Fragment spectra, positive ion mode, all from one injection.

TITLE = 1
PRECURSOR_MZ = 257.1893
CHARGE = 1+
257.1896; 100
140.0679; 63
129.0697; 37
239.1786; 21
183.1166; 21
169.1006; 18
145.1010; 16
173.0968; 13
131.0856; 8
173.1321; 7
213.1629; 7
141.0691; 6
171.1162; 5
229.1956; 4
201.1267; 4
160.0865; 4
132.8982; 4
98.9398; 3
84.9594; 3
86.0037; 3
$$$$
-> The ion is C18H25O+. (p = 1.00). Eluted at 4.5 min.

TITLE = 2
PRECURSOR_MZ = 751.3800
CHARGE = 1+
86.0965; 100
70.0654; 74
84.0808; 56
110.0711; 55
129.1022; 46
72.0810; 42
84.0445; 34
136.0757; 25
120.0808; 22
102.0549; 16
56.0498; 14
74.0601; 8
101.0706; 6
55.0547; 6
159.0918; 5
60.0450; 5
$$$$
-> Low-mass fragments fit 86.0965 C5H12N+, 84.0808 C5H10N+, 70.0654 C4H8N+. Commonly read as 86.0965 (leucine or isoleucine immonium), 84.0808 (lysine or pipecolate immonium), 70.0654 (proline immonium), though other structures fit. Eluted at 4.6 min.

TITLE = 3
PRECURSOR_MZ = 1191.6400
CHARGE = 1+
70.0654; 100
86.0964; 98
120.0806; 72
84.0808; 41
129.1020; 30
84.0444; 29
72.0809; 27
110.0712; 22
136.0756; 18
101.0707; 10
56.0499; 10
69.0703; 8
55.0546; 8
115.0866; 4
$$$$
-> Low-mass fragments fit 120.0806 C8H10N+, 86.0964 C5H12N+, 70.0654 C4H8N+. Commonly read as 120.0806 (phenylalanine immonium), 86.0964 (leucine or isoleucine immonium), 70.0654 (proline immonium), though other structures fit. Eluted at 4.6 min.

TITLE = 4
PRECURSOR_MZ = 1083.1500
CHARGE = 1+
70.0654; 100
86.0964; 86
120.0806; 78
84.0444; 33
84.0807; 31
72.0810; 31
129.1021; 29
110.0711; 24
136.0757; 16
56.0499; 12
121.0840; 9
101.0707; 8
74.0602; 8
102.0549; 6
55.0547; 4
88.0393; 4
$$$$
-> Low-mass fragments fit 120.0806 C8H10N+, 86.0964 C5H12N+, 70.0654 C4H8N+. Commonly read as 120.0806 (phenylalanine immonium), 86.0964 (leucine or isoleucine immonium), 70.0654 (proline immonium), though other structures fit. Eluted at 4.6 min.

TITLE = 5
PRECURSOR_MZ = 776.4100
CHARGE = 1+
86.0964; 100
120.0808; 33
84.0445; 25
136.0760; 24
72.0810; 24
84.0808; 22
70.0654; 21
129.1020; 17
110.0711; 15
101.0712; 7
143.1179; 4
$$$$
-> Low-mass fragments fit 120.0808 C8H10N+, 86.0964 C5H12N+, 84.0445 C4H6NO+. Commonly read as 120.0808 (phenylalanine immonium), 86.0964 (leucine or isoleucine immonium), 84.0445 (glutamate or glutamine fragment), though other structures fit. Eluted at 5.2 min.

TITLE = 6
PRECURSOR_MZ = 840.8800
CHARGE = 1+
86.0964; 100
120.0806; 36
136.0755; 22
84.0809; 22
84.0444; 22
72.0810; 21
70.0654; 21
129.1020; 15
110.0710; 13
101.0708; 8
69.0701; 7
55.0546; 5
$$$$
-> Low-mass fragments fit 136.0755 C8H10NO+, 120.0806 C8H10N+, 86.0964 C5H12N+. Commonly read as 136.0755 (tyrosine immonium), 120.0806 (phenylalanine immonium), 86.0964 (leucine or isoleucine immonium), though other structures fit. Eluted at 5.2 min.

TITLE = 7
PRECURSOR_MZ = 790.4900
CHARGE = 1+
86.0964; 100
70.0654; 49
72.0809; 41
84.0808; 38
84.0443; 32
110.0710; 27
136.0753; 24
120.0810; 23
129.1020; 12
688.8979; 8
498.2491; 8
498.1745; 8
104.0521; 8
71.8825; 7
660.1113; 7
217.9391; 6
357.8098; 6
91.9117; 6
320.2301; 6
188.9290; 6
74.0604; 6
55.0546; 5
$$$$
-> Low-mass fragments fit 86.0964 C5H12N+, 72.0809 C4H10N+, 70.0654 C4H8N+. Commonly read as 86.0964 (leucine or isoleucine immonium), 70.0654 (proline immonium), though other structures fit. Eluted at 5.3 min.

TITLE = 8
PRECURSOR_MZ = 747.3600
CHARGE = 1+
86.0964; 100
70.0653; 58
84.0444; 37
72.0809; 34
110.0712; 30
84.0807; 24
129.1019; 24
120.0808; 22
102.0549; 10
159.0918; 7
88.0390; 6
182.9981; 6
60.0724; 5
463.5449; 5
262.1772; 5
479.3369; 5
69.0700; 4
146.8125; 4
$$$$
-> Tentative formulas, best first: C41H55N4O5S2+, score 0.15. Low-mass fragments fit 86.0964 C5H12N+, 84.0444 C4H6NO+, 70.0653 C4H8N+. Commonly read as 86.0964 (leucine or isoleucine immonium), 84.0444 (glutamate or glutamine fragment), 70.0653 (proline immonium), though other structures fit. Eluted at 5.4 min.

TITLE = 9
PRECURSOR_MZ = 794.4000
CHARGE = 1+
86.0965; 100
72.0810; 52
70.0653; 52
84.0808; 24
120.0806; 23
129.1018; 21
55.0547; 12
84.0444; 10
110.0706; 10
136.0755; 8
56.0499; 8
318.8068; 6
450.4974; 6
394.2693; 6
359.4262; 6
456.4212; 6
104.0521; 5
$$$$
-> Low-mass fragments fit 86.0965 C5H12N+, 72.0810 C4H10N+, 70.0653 C4H8N+. Commonly read as 86.0965 (leucine or isoleucine immonium), 70.0653 (proline immonium), though other structures fit. Eluted at 5.7 min.

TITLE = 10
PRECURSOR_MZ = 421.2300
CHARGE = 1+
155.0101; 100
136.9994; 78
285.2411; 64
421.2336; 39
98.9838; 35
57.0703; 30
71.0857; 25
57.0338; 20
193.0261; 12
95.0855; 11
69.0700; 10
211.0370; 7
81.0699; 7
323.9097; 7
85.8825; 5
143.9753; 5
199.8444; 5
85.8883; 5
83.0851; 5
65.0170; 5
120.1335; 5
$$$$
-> Tentative formulas, best first: C18H39NaO7P+, score 0.29; C20H34N2NaO6+, score 0.13. Low-mass fragments fit 71.0857 C5H11+, 57.0703 C4H9+, 57.0338 C3H5O+. Eluted at 5.7 min.

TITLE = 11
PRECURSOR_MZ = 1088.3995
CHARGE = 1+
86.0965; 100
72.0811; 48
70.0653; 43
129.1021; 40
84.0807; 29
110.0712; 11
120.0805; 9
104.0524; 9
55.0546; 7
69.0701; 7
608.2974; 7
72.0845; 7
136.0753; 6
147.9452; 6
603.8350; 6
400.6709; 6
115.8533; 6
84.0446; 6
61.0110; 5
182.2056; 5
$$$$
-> Low-mass fragments fit 86.0965 C5H12N+, 72.0811 C4H10N+, 70.0653 C4H8N+. Commonly read as 86.0965 (leucine or isoleucine immonium), 70.0653 (proline immonium), though other structures fit. Eluted at 5.8 min.

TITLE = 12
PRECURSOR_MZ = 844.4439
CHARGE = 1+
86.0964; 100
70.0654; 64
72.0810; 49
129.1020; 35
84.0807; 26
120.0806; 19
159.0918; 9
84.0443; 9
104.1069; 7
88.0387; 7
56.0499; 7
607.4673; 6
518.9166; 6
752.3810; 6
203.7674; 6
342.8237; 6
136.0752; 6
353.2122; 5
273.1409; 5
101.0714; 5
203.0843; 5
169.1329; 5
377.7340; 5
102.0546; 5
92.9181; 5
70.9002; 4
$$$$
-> Low-mass fragments fit 86.0964 C5H12N+, 72.0810 C4H10N+, 70.0654 C4H8N+. Commonly read as 86.0964 (leucine or isoleucine immonium), 70.0654 (proline immonium), though other structures fit. Eluted at 5.8 min.

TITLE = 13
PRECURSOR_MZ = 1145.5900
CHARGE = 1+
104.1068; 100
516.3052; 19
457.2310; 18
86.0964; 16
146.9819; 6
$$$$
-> Low-mass fragments fit 104.1068 C5H14NO+, 86.0964 C5H12N+. Commonly read as 104.1068 (choline), 86.0964 (leucine or isoleucine immonium), though other structures fit. Eluted at 5.8 min.

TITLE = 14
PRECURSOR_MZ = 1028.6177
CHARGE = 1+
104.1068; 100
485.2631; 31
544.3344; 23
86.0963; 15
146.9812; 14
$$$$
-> Low-mass fragments fit 104.1068 C5H14NO+, 86.0963 C5H12N+. Commonly read as 104.1068 (choline), though other structures fit. Eluted at 6.4 min.

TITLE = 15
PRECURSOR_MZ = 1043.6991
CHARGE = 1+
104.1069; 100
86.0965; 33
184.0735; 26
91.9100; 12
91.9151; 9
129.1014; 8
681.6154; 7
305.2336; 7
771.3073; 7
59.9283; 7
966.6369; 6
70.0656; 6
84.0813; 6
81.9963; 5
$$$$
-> The ion is C52H105N2O14P2+. A better scan would help confirm this. (p = 0.97). Eluted at 6.4 min.

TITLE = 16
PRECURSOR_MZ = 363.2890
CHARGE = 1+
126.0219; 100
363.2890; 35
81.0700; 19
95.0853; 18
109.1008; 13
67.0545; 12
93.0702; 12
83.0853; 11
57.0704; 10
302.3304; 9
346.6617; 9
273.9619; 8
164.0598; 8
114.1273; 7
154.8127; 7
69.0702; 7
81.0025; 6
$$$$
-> Tentative composition C23H39O3+. May be an in-source fragment. Eluted at 6.4 min.

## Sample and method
Organism or sample type: Mus musculus
MS platform: Q Exactive
Preparation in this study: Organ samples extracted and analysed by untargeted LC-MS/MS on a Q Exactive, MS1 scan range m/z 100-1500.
Material: lung
Sex: female
Data set: ABX 3D Mouse Plates 22-28
MassIVE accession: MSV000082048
